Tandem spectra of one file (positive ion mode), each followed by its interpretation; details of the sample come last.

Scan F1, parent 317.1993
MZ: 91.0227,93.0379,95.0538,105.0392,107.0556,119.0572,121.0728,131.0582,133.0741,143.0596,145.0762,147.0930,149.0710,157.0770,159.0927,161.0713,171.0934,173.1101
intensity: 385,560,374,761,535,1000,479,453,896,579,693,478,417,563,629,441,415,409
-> Fragments with one fitting formula: 145.0762 C9H9N2+. Observed at 250 s.

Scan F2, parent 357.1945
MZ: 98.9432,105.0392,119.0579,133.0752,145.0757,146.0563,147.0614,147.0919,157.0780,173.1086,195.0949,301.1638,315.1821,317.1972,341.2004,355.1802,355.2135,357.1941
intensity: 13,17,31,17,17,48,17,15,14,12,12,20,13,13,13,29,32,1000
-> Neutral losses: C2H2O to 315.1821. Fragments with one fitting formula: 145.0757 C9H9N2+. Observed at 253 s.

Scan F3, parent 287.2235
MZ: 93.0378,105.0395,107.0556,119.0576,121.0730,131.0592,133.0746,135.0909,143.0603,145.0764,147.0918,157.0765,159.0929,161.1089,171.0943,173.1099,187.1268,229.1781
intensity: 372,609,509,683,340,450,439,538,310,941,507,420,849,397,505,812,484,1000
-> Fragments with one fitting formula: 157.0765 C10H9N2+, 145.0764 C9H9N2+, 143.0603 C9H7N2+. Observed at 255 s.

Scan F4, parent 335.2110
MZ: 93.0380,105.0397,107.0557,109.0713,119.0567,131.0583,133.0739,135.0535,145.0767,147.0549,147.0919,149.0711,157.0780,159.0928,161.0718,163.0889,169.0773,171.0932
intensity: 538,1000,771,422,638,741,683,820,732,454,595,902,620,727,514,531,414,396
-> No confident match or formula. Observed at 260 s.

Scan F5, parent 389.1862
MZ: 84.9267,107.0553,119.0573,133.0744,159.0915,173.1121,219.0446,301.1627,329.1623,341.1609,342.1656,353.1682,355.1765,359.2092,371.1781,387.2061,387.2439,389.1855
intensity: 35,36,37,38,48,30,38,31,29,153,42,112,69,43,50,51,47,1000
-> Not annotated. Observed at 263 s.

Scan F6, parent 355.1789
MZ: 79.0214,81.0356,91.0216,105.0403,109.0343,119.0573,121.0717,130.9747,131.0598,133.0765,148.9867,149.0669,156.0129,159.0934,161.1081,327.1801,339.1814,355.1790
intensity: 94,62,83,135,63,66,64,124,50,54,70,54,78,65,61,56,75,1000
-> Fragments with one fitting formula: 133.0765 C8H9N2+, 131.0598 C8H7N2+. Observed at 263 s.

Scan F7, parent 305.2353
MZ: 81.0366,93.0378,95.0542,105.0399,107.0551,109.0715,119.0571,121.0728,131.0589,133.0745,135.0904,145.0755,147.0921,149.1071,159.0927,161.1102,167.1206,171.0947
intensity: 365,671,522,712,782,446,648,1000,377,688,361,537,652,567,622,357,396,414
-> Fragments with one fitting formula: 149.1071 C9H13N2+. Observed at 266 s.

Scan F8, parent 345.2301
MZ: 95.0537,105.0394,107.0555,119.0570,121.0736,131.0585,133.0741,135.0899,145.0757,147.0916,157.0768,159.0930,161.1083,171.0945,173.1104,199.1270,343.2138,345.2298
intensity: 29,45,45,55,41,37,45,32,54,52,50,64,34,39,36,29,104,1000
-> Fragments with one fitting formula: 145.0757 C9H9N2+. Observed at 267 s.

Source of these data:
Source: Sarcophyton trocheliophorum
Instrument: maXis
Extract: dichloromethane-methanol (1:1)
Method: C18 reverse phase, ESI positive, maXis
Material: soft coral crude extract
Setting: KB Channel
Latitude and longitude as deposited: 7.31 N, 134.52 E
Project: Sarcophyton coral samples from Palau
Repository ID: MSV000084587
